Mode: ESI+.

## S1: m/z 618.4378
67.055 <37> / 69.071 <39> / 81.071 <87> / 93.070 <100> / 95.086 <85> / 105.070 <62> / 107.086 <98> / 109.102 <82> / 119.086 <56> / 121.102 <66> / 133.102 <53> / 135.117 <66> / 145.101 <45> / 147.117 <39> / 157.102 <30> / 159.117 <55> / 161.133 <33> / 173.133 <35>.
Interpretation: Small ions: 173.133 C13H17+, 161.133 C12H17+, 159.117 C12H15+, 157.102 C12H13+, 119.086 C9H11+, 109.102 C8H13+, 107.086 C8H11+, 105.070 C8H9+, 95.086 C7H11+, 93.070 C7H9+, 81.071 C6H9+, 69.071 C5H9+, 67.055 C5H7+. Observed at 7.5 min.

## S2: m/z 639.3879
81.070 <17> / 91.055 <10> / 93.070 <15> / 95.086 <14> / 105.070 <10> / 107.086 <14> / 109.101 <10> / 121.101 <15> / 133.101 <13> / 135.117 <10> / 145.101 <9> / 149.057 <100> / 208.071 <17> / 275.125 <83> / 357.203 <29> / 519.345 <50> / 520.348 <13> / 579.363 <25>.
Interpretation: Small ions: 109.101 C8H13+, 107.086 C8H11+, 105.070 C8H9+, 95.086 C7H11+, 93.070 C7H9+, 91.055 C7H7+, 81.070 C6H9+. Observed at 7.5 min.

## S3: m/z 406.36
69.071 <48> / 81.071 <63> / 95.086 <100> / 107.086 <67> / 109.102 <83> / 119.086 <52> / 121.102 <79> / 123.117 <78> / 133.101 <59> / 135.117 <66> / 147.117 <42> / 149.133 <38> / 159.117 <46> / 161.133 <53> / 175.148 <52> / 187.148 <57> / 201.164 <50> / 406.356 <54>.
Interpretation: Small ions: 161.133 C12H17+, 159.117 C12H15+, 149.133 C11H17+, 119.086 C9H11+, 109.102 C8H13+, 107.086 C8H11+, 95.086 C7H11+, 81.071 C6H9+, 69.071 C5H9+. Observed at 7.4 min.

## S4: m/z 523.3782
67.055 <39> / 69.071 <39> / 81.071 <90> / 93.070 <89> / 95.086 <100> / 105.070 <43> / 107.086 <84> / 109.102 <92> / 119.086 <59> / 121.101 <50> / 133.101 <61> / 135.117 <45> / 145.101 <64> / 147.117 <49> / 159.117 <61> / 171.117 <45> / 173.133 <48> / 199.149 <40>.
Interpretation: Small ions: 173.133 C13H17+, 171.117 C13H15+, 159.117 C12H15+, 119.086 C9H11+, 109.102 C8H13+, 107.086 C8H11+, 105.070 C8H9+, 95.086 C7H11+, 93.070 C7H9+, 81.071 C6H9+, 69.071 C5H9+, 67.055 C5H7+. Observed at 7.5 min.

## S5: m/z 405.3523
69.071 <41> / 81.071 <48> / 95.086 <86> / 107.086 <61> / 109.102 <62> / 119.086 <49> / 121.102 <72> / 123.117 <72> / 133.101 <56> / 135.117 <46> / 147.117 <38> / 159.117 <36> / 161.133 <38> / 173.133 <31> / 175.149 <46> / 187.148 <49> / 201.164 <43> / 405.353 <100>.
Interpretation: Small ions: 173.133 C13H17+, 161.133 C12H17+, 159.117 C12H15+, 119.086 C9H11+, 109.102 C8H13+, 107.086 C8H11+, 95.086 C7H11+, 81.071 C6H9+, 69.071 C5H9+. Observed at 7.5 min.

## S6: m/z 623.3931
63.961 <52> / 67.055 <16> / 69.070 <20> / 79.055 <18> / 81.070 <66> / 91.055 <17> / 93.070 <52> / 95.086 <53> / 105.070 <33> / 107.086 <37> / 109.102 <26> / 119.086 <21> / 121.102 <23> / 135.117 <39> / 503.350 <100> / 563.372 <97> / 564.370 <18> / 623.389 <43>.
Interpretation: Small ions: 119.086 C9H11+, 109.102 C8H13+, 107.086 C8H11+, 105.070 C8H9+, 95.086 C7H11+, 93.070 C7H9+, 91.055 C7H7+, 81.070 C6H9+, 79.055 C6H7+, 69.070 C5H9+, 67.055 C5H7+. Possible markers: 91.055 (benzyl or tropylium). Observed at 7.5 min.

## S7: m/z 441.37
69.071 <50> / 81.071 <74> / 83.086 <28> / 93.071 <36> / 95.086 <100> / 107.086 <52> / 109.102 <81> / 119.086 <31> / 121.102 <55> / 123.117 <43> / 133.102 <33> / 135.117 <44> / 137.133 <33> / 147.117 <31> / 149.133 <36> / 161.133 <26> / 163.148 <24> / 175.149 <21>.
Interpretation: Small ions: 163.148 C12H19+, 161.133 C12H17+, 149.133 C11H17+, 137.133 C10H17+, 119.086 C9H11+, 109.102 C8H13+, 107.086 C8H11+, 95.086 C7H11+, 93.071 C7H9+, 83.086 C6H11+, 81.071 C6H9+, 69.071 C5H9+. Observed at 7.4 min.

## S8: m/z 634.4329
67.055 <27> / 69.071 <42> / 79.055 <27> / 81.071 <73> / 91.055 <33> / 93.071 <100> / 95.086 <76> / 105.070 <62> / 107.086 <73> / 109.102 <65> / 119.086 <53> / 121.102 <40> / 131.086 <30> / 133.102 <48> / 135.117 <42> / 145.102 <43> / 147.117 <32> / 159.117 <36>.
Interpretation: Small ions: 159.117 C12H15+, 131.086 C10H11+, 119.086 C9H11+, 109.102 C8H13+, 107.086 C8H11+, 105.070 C8H9+, 95.086 C7H11+, 93.071 C7H9+, 91.055 C7H7+, 81.071 C6H9+, 79.055 C6H7+, 69.071 C5H9+, 67.055 C5H7+. Possible markers: 91.055 (benzyl or tropylium). Observed at 7.5 min.

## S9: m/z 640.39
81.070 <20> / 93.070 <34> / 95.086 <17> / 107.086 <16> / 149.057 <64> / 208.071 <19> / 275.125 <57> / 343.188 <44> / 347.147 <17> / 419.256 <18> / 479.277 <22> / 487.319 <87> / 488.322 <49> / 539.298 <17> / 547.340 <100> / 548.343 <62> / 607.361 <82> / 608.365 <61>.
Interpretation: Ion C36H56NaO8+, likely [M+Na]+ of C36H56O8; structure open. The selected precursor is its M+1 isotope peak. Observed at 7.5 min.

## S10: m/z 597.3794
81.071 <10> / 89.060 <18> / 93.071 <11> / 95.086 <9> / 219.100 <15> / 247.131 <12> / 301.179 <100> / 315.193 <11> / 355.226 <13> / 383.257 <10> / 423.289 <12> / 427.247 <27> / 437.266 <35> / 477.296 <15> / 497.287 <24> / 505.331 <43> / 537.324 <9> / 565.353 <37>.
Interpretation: Small ions: 95.086 C7H11+, 93.071 C7H9+, 89.060 C4H9O2+, 81.071 C6H9+. Possible markers: 89.060 (polyethylene glycol unit). Observed at 7.5 min.

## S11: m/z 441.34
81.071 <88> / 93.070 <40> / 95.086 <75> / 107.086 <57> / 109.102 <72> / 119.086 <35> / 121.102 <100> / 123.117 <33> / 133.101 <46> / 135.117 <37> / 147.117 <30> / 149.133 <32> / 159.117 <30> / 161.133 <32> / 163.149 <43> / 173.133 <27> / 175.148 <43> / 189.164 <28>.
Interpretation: Small ions: 173.133 C13H17+, 163.149 C12H19+, 161.133 C12H17+, 159.117 C12H15+, 149.133 C11H17+, 119.086 C9H11+, 109.102 C8H13+, 107.086 C8H11+, 95.086 C7H11+, 93.070 C7H9+, 81.071 C6H9+. Observed at 7.5 min.

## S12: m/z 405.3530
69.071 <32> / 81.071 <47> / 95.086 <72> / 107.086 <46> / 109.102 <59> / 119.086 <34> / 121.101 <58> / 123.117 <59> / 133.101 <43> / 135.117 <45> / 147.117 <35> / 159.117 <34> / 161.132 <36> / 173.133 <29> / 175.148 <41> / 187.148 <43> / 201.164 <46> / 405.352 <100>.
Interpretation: Small ions: 173.133 C13H17+, 161.132 C12H17+, 159.117 C12H15+, 119.086 C9H11+, 109.102 C8H13+, 107.086 C8H11+, 95.086 C7H11+, 81.071 C6H9+, 69.071 C5H9+. Observed at 7.4 min.

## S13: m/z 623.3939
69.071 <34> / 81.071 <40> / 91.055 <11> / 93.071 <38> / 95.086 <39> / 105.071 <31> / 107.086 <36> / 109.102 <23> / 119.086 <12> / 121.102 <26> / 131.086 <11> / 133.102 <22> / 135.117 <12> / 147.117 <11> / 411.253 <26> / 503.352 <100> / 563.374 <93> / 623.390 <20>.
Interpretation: Small ions: 131.086 C10H11+, 119.086 C9H11+, 109.102 C8H13+, 107.086 C8H11+, 105.071 C8H9+, 95.086 C7H11+, 91.055 C7H7+, 81.071 C6H9+, 69.071 C5H9+. Observed at 7.5 min.

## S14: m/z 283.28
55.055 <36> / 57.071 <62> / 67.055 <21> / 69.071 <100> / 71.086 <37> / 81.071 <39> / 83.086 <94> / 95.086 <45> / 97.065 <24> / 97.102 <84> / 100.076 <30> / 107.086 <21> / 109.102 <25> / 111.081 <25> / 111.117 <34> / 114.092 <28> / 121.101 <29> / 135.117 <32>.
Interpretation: Small ions: 83.086 C6H11+, 81.071 C6H9+, 71.086 C5H11+, 69.071 C5H9+, 67.055 C5H7+, 57.071 C4H9+, 55.055 C4H7+. Observed at 7.5 min.

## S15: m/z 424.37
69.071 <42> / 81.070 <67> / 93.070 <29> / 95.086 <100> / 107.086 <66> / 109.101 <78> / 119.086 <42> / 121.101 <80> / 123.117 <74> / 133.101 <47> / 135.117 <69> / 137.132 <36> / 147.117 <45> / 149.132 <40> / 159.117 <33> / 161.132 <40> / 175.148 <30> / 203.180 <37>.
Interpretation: Small ions: 161.132 C12H17+, 159.117 C12H15+, 149.132 C11H17+, 137.132 C10H17+, 119.086 C9H11+, 109.101 C8H13+, 107.086 C8H11+, 95.086 C7H11+, 93.070 C7H9+, 81.070 C6H9+, 69.071 C5H9+. Observed at 7.5 min.

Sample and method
Organism: Euphorbiaceae
Instrument: Q-Exactive Plus
Preparation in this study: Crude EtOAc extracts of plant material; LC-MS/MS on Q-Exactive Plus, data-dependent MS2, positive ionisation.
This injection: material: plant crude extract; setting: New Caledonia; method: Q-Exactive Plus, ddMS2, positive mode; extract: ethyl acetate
Dataset: New Caledonian Euphorbiaceae part2
